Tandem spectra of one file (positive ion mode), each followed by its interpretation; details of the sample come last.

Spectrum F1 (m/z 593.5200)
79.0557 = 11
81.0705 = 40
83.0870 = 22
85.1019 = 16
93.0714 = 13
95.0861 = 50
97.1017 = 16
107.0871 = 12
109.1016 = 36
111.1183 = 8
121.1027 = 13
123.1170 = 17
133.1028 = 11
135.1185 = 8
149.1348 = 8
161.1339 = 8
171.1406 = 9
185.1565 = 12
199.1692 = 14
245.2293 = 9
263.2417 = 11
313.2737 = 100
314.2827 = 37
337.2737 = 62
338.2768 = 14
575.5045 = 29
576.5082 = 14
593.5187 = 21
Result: Low-mass fragments fit 123.1170 C9H15+, 109.1016 C8H13+, 97.1017 C7H13+, 95.0861 C7H11+, 85.1019 C6H13+, 81.0705 C6H9+. Observed at 408 s.

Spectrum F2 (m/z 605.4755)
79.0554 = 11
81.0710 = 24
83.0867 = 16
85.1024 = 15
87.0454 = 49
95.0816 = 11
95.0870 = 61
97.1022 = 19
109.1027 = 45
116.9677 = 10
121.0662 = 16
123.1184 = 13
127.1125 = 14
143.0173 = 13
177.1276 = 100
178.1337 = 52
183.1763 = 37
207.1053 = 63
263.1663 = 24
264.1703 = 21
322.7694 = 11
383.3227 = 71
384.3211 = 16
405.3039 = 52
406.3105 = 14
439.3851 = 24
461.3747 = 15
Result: Tentative composition C35H66NaO6+. Observed at 435 s.

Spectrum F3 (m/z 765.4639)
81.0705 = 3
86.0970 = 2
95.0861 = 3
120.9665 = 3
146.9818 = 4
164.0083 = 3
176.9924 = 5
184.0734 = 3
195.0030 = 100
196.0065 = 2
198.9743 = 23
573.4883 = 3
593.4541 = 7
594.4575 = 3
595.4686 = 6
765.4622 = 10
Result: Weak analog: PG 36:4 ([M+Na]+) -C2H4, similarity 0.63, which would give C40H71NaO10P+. Observed at 465 s.

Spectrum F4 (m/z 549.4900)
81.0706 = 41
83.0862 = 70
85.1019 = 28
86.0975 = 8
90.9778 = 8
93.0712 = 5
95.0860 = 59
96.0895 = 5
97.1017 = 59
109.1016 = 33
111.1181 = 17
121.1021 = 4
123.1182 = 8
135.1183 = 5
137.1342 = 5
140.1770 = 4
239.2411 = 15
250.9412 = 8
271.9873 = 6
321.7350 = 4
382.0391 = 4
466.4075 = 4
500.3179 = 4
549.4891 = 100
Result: Low-mass fragments fit 121.1021 C9H13+, 109.1016 C8H13+, 97.1017 C7H13+, 95.0860 C7H11+, 85.1019 C6H13+, 83.0862 C6H11+, 81.0706 C6H9+. Observed at 468 s.

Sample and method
Organism or sample type: Zea mays
MS platform: Q-Exactive
Run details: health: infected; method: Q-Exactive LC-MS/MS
Study: 3D-Maize I
